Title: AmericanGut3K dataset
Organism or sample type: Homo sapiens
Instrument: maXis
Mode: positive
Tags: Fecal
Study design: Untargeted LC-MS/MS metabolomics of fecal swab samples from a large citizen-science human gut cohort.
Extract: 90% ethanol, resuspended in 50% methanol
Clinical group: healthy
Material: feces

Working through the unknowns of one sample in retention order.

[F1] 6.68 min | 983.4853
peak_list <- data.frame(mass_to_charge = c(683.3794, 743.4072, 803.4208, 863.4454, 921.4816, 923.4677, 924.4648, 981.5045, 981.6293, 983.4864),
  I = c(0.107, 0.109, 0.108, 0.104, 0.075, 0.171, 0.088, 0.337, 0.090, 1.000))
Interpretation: Best ion formula, uncertain: C47H76NaO20+. A better scan would help confirm this.
Assigned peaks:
  m/z 983.4864 precursor
  m/z 923.4677 C47H71O18+ (loss of H5NaO2)
  m/z 921.4816 C46H74NaO17+ (loss of CH2O3)
  m/z 863.4454 C45H67O16+ (loss of C2H9NaO4)
  m/z 803.4208 C41H64NaO14+ (loss of C6H12O6)
  m/z 683.3794 C37H56NaO10+

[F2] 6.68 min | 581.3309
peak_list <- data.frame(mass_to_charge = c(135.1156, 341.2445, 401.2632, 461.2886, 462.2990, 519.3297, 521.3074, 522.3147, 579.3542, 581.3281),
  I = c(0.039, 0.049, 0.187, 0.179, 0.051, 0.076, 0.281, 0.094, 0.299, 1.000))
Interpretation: Formula: undetermined. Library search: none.

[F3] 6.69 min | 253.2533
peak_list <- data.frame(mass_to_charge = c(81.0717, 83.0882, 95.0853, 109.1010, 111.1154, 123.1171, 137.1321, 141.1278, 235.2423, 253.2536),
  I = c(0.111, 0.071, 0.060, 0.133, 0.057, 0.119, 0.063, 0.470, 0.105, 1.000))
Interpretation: Ion formula C17H33O+; adduct and structure open. A better scan would help confirm this.
Ranked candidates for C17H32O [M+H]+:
  heptadec-8-en-2-one, CCCCCCCCC=CCCCCCC(C)=O 0.16
  heptadec-9-en-2-one, CCCCCCCC=CCCCCCCC(C)=O 0.05
  heptadec-7-en-2-one, CCCCCCCCCC=CCCCCC(C)=O 0.04
  heptadec-10-en-2-one, CCCCCCC=CCCCCCCCC(C)=O 0.03
  heptadec-6-en-2-one, CCCCCCCCCCC=CCCCC(C)=O 0.03
  none of these 0.69
Assigned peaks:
  m/z 253.2536 precursor
  m/z 235.2423 C17H31+ (loss of H2O)
  m/z 141.1278 C9H17O+ (loss of C8H16)
  m/z 137.1321 C10H17+ (loss of C7H16O)
  m/z 123.1171 C9H15+ (loss of C8H18O)
  m/z 109.1010 C8H13+ (loss of C9H20O)
  m/z 95.0853 C7H11+ (loss of C10H22O)

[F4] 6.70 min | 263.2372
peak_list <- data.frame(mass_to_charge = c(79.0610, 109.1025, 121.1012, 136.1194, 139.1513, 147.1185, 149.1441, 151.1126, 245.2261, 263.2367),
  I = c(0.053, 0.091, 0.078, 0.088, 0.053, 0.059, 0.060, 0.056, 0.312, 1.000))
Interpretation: Ion formula C18H31O+; adduct and structure open.

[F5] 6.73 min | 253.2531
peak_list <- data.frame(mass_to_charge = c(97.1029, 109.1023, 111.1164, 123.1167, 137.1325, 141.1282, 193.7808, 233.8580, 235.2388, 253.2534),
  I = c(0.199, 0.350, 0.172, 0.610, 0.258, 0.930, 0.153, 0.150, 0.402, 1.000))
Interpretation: Ion C17H33O+, likely [M+H]+ of C17H32O; structure open. A better scan would help confirm this.
Assigned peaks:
  m/z 253.2534 precursor
  m/z 141.1282 C9H17O+ (loss of C8H16)
  m/z 137.1325 C10H17+ (loss of C7H16O)
  m/z 123.1167 C9H15+ (loss of C8H18O)
  m/z 111.1164 C8H15+ (loss of C9H18O)
  m/z 109.1023 C8H13+ (loss of C9H20O)

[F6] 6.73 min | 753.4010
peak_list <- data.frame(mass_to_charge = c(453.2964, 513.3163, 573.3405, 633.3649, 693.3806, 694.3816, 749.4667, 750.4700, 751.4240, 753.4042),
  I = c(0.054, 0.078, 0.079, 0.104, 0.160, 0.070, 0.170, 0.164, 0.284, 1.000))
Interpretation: Losses from the precursor: C2H4O2 to 693.3806. Formula: undetermined. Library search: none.

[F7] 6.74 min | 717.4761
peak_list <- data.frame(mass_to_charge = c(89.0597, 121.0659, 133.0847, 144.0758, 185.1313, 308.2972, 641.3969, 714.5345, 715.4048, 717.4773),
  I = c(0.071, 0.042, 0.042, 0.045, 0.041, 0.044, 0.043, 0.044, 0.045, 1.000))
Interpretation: Best ion formula, uncertain: C38H69O12+. A better scan would help confirm this.

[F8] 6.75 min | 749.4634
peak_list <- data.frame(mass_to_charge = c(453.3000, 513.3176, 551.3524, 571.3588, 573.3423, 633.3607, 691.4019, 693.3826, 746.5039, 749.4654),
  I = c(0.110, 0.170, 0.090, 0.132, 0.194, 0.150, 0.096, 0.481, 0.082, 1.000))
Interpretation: Best ion formula, uncertain: C36H70NaO14+. Another ion of the same compound would help confirm this.
